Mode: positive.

spec = Spectrum(title=1, pepmass=611.1899, mz_values=[85.0306,87.0421,121.1091,145.0280,153.0210,177.0548,178.0558,181.0982,189.0890,227.9681,228.7872,231.0432,259.0577,267.1571,286.0472,287.0604,297.0939,301.0676,303.0465,303.0836,304.0399,304.0851,306.0575,317.0758,339.0828,346.1155,378.1611,403.2037,433.1203,435.1466,437.1305,465.1091,465.1408,509.1893,525.1332,609.1750], intensity_values=[228,50,64,50,78,194,55,59,48,62,55,114,89,62,62,130,59,98,1000,249,55,96,53,55,78,80,55,103,68,55,68,100,112,50,57,94], assignment=["","","","C9H5O2+","","C10H9O3+","","","C12H13O2+","","","","C14H11O5+","C15H23O4+","","C8H15O11+","C14H17O7+","C16H13O6+","C15H11O7+","C16H15O6+","","","","","C19H15O6+","","","","C14H25O15+","C18H27O12+","C17H25O13+","","C22H25O11+","","C27H25O11+ loss of CH10O4",""])
[M+H]+ of C28H34O15; probably Neohesperidin, COc1ccc(C2CC(=O)c3c(O)cc(OC4OC(CO)C(O)C(O)C4OC4OC(C)C(O)C(O)C4O)cc3O2)cc1O or a near isomer. This scan alone may not settle the call. Retention time: 2.2 min.
Ranked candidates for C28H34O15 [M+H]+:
  Hesperidin, COc1ccc(C2CC(=O)c3c(O)cc(OC4OC(COC5OC(C)C(O)C(O)C5O)C(O)C(O)C4O)cc3O2)cc1O: 0.06
  Neohesperidin, COc1ccc(C2CC(=O)c3c(O)cc(OC4OC(CO)C(O)C(O)C4OC4OC(C)C(O)C(O)C4O)cc3O2)cc1O: 0.04
  COc1cc(O)cc(C2CC(=O)c3c(O)cc(OC4OC(CO)C(O)C(O)C4OC4OC(C)C(O)C(O)C4O)cc3O2)c1: 0.04
  none of these: 0.86

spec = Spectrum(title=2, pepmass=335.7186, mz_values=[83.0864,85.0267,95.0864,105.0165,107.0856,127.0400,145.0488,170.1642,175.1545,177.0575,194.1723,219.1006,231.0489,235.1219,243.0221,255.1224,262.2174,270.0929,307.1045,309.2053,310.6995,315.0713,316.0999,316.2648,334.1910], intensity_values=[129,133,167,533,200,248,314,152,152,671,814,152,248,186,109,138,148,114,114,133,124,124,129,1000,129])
Unassigned. Retention time: 3.4 min.

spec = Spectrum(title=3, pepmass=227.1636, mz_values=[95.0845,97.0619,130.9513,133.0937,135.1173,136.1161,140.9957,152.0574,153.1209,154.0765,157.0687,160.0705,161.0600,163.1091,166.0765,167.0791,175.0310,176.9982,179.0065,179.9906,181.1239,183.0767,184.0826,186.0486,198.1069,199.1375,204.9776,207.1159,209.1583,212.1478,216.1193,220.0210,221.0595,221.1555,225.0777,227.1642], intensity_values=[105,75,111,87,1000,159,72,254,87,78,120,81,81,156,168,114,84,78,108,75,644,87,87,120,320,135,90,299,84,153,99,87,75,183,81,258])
Ion formula probably C13H23O3+. Much of the strong signal is not assigned to this ion. Retention time: 7.9 min.

spec = Spectrum(title=4, pepmass=468.4400, mz_values=[82.9467,167.0433,184.1707,192.9115,194.9520,245.0052,288.9031,300.9539,306.1269,311.2918,312.2981,321.8264,328.3188,354.3336,368.3519,369.3537,370.3752,381.2292,383.2324,383.9312,424.0300,466.0238,466.1503,468.4406], intensity_values=[40,36,24,26,33,14,27,32,24,81,93,28,111,24,251,22,32,24,36,33,43,17,20,1000], assignment=["","","C11H22NO+","","","","","","","C20H39O2+","","","C20H42NO2+","C22H44NO2+","C23H46NO2+","","","","","","","","","C29H58NO3+ (precursor)"])
Ion formula probably C29H58NO3+. Retention time: 9.5 min.
Ranked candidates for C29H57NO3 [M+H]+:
  CCCCCCCCCCCCCCCCCC(=O)OCCN1C(C)(C)CC(O)CC1(C)C: 0.13
  CCCCCCCCCCCCCCCCCCOC(=O)CN1C(C)(C)CC(O)CC1(C)C: 0.05
  none of these: 0.82

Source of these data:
Organism or sample type: Citrus sinensis
MS platform: maXis 4G
Extract: ethanol (100%)
Material: leaf
Study: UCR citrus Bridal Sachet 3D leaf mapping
Keywords: citrus, orange, HLB, greening, leaf
